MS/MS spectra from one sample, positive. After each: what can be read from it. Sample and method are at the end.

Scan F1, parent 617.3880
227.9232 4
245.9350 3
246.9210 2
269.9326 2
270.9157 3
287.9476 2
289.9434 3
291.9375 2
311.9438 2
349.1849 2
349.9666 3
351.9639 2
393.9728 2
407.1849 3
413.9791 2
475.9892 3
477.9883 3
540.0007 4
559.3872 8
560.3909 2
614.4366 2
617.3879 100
Best ion formula, uncertain: C30H58NaO11+. This scan alone may not settle the call. tR 6.9 min.

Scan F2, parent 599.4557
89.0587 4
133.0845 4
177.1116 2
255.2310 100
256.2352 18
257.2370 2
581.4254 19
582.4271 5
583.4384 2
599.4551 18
Best ion formula, uncertain: C31H65O10+. What was isolated is the M+2 isotope of that ion. (p = 0.63). tR 6.9 min.

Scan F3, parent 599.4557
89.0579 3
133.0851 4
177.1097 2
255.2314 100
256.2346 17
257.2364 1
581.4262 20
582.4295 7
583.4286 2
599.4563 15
Best ion formula, uncertain: C31H65O10+. What was isolated is the M+2 isotope of that ion. (p = 0.56). tR 6.9 min.

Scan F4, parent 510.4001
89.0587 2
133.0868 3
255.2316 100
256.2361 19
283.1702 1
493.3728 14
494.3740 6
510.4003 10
[M+NH4]+ of C26H52O8; a weak lead is CCCCCCCCCCCCCC(=O)OCCOCCOCCOCCOCCOCCO or something close to it. Class: Fatty Acyls. (p = 0.60). tR 6.9 min.
Ranked candidates for C26H52O8 [M+NH4]+: CCCCCCCCCCCCCC(=O)OCCOCCOCCOCCOCCOCCO: 0.60; none of these: 0.40
Annotated peaks: 510.4003 precursor; 493.3728 C26H53O8+ loss of NH3; 255.2316 C16H31O2+

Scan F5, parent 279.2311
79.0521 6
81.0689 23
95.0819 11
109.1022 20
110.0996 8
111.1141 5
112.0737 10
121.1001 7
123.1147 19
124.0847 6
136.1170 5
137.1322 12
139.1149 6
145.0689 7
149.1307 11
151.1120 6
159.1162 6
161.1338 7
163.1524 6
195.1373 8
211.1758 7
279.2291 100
Ion formula C18H31O2+; adduct and structure open. tR 6.9 min.

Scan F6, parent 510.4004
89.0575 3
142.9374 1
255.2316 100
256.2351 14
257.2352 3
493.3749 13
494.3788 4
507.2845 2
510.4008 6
[M+NH4]+ of C26H52O8; a weak lead is CCCCCCCCCCCCCC(=O)OCCOCCOCCOCCOCCOCCO or something close to it. Class: Fatty Acyls. (p = 0.60). tR 6.9 min.
Ranked candidates for C26H52O8 [M+NH4]+: CCCCCCCCCCCCCC(=O)OCCOCCOCCOCCOCCOCCO: 0.60; none of these: 0.40
Annotated peaks: 510.4008 precursor; 255.2316 C16H31O2+

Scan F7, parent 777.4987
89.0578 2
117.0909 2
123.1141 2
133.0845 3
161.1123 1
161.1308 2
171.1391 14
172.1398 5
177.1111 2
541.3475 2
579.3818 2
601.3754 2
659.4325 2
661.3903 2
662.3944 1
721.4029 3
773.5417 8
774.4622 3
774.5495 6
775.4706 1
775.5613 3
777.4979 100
Best ion formula, uncertain: C38H74NaO14+. This scan alone may not settle the call. tR 7.0 min.

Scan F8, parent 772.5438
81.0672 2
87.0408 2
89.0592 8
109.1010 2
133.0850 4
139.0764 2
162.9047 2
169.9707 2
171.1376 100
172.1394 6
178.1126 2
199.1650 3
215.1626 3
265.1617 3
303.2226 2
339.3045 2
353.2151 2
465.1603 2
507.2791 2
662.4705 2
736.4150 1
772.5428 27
[M+NH4]+ of C38H74O14; best candidate, uncertain: CCCCCCCC(=O)OCCOCCOCCOCCOCCOCCOCCOCCOCCOCCOCCOC(=O)CCCCCCC. Class: Glycerolipids. (p = 0.69). tR 7.0 min.
Ranked candidates for C38H74O14 [M+NH4]+: CCCCCCCC(=O)OCCOCCOCCOCCOCCOCCOCCOCCOCCOCCOCCOC(=O)CCCCCCC: 0.69; CCCCCCCC(=O)OCCOCCOCCOCCOCCOCCOCCOCCOCCOCCOCCOC(=O)C(CC)CCCC: 0.06; CCCCC(CC)C(=O)OCCOCCOCCOCCOCCOCCOCCOCCOCCOCCOCCOC(=O)C(CC)CCCC: 0.04; none of these: 0.21
Annotated peaks: 772.5428 precursor; 171.1376 C10H19O2+; 133.0850 C6H13O3+; 89.0592 C4H9O2+

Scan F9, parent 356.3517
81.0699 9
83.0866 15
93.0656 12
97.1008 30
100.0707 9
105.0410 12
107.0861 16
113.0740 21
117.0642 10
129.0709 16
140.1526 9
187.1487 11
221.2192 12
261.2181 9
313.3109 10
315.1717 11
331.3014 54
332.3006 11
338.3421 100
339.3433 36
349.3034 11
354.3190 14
Ion formula C22H46NO2+; adduct and structure open. This scan alone may not settle the call. tR 7.1 min.

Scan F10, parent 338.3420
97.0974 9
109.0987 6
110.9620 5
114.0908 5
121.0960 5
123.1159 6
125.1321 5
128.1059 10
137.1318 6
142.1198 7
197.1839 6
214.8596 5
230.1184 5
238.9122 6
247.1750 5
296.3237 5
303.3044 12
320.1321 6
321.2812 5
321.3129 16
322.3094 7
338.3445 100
Precursor loses H2O + NH3 to 303.3044. Candidate ion formulas, none certain: C22H44NO+ (44% of fragment height). Top candidate: [M+H]+ of C22H43NO. Under C22H44NO+: assigned ions: 322.3094 C21H40NO+, 321.3129 C22H41O+, 303.3044 C22H39+, 137.1318 C10H17+, 128.1059 C7H14NO+, 125.1321 C9H17+, 123.1159 C9H15+, 114.0908 C6H12NO+. tR 7.1 min.

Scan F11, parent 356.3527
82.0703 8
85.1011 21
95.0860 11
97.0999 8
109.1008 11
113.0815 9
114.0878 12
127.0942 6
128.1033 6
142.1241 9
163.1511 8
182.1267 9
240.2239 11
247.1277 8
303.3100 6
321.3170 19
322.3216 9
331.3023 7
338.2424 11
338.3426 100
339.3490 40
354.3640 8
Best ion formula, uncertain: C22H46NO2+. tR 7.1 min.

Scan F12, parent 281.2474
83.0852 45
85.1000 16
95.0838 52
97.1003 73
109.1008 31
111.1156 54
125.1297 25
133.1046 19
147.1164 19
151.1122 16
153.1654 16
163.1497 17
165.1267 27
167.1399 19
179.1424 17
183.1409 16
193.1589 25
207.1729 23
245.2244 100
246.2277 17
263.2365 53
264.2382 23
Likely formula C18H32O2 ([M+H]+, ion C18H33O2+). Class: Fatty Acyls. (p = 0.82). tR 7.3 min.
Annotated peaks: 263.2365 C18H31O+ loss of H2O; 245.2244 C18H29+ loss of 2 H2O; 207.1729 C14H23O+ loss of C4H10O; 179.1424 C12H19O+ loss of C6H14O; 165.1267 C11H17O+ loss of C7H16O; 147.1164 C11H15+ loss of C7H18O2; 111.1156 C8H15+ loss of C10H18O2; 109.1008 C8H13+ loss of C10H20O2; 97.1003 C7H13+ loss of C11H20O2; 85.1000 C6H13+ loss of C12H20O2; 83.0852 C6H11+ loss of C12H22O2

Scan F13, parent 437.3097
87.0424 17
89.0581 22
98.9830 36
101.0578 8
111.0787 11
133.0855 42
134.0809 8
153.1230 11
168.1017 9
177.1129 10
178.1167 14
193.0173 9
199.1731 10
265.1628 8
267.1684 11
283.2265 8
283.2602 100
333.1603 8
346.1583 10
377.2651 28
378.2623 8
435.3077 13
Small ions: 134.0809 C5H12NO3+, 133.0855 C6H13O3+. Possible markers: 133.0855 (polyethylene glycol unit). tR 7.4 min.

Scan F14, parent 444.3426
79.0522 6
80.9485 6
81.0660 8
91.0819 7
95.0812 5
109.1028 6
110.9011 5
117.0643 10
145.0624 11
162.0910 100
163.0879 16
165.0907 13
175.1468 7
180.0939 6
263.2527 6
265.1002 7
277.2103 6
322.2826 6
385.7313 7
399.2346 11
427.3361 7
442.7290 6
Tentatively the lipid Cer 26:3;O2 (C26H47NO3, [M+Na]+). (p = 0.58). tR 7.4 min.
Annotated peaks: 175.1468 C13H19+; 165.0907 C10H13O2+; 162.0910 C10H12NO+; 145.0624 C8H10NaO+

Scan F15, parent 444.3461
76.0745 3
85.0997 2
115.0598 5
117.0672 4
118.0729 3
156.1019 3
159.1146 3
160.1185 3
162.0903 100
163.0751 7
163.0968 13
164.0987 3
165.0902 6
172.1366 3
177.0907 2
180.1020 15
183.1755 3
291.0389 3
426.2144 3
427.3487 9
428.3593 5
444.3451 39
Likely formula C28H45NO3 ([M+H]+, ion C28H46NO3+). (p = 0.80). tR 7.4 min.
Annotated peaks: 444.3451 precursor; 180.1020 C10H14NO2+; 165.0902 C10H13O2+; 163.0751 C10H11O2+; 162.0903 C10H12NO+

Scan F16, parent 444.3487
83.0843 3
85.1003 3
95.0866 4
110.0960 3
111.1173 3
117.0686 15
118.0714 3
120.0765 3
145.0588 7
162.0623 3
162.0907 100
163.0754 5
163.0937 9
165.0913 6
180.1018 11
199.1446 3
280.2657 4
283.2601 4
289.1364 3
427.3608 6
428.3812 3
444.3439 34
Likely formula C28H45NO3 ([M+H]+, ion C28H46NO3+). (p = 0.76). tR 7.5 min.
Annotated peaks: 444.3439 precursor; 283.2601 C18H35O2+ loss of C10H11NO; 180.1018 C10H14NO2+; 163.0754 C10H11O2+; 162.0907 C10H12NO+; 117.0686 C9H9+

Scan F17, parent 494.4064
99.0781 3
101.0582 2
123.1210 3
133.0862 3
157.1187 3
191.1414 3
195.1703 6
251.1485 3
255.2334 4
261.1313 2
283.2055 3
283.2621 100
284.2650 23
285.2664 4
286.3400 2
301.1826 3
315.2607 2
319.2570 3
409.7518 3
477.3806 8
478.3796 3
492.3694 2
Ion formula C26H56NO7+; adduct and structure open. Much of the strong signal is not assigned to this ion. tR 7.5 min.

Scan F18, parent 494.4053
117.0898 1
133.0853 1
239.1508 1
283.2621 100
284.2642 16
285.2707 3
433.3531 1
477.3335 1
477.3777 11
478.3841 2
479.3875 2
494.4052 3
Ion formula C26H56NO7+; adduct and structure open. Much of the strong signal is not assigned to this ion. tR 7.6 min.

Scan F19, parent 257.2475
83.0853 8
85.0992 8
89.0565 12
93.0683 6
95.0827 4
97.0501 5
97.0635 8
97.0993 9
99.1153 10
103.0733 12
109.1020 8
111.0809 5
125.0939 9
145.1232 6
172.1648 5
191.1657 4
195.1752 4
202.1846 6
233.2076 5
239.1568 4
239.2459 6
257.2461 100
Ion formula C16H33O2+; adduct and structure open. This scan alone may not settle the call. tR 7.6 min.

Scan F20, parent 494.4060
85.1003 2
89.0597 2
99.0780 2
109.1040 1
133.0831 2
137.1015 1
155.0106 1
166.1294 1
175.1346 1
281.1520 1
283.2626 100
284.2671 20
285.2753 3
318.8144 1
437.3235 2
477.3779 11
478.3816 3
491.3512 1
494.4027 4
Ion formula C26H56NO7+; adduct and structure open. Much of the strong signal is not assigned to this ion. tR 7.6 min.

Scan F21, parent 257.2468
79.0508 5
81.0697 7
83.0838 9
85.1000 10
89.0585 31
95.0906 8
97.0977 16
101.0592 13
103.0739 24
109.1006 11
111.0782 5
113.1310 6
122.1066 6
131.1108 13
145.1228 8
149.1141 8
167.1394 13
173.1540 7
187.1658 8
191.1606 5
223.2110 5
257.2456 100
Likely formula C16H32O2 ([M+H]+, ion C16H33O2+). tR 7.6 min.

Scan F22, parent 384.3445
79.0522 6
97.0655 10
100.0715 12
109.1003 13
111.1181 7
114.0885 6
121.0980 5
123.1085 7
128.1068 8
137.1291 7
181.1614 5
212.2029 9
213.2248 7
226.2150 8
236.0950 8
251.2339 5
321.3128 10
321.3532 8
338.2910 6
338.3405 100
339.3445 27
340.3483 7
Best ion formula, uncertain: C23H46NO3+. (p = 0.88). tR 7.7 min.
Annotated peaks: 338.3405 C22H44NO+ loss of CH2O2; 321.3128 C22H41O+ loss of CH5NO2; 251.2339 C17H31O+ loss of C6H15NO2; 226.2150 C14H28NO+ loss of C9H18O2; 128.1068 C7H14NO+; 109.1003 C8H13+

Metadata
Organism or sample type: Homo sapiens
Mass spectrometer: maXis
Study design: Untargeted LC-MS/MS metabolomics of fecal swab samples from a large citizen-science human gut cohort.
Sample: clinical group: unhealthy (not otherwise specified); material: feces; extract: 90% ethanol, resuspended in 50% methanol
Title: AmericanGut3K dataset
Accession: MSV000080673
